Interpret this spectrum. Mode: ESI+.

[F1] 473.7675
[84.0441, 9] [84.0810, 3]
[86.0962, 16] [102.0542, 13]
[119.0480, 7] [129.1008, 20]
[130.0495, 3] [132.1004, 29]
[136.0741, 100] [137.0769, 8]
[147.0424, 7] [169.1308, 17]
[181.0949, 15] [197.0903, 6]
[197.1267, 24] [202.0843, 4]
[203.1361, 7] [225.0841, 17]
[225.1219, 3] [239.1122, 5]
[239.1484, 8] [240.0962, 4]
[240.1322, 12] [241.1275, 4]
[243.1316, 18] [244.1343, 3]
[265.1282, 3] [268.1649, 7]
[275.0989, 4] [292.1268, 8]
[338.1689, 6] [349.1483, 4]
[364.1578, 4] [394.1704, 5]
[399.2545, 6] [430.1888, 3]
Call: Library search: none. No confident formula. Small ions: 102.0542 C4H8NO2+, 86.0962 C5H12N+, 84.0441 C4H6NO+. Possible markers: 86.0962 (leucine or isoleucine immonium). Observed at 2.9 min.

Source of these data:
Source: Mus musculus
Instrument: impact
Method: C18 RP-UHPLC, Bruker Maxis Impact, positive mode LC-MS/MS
Keywords: GNPS, Metabolomics, mus musculus
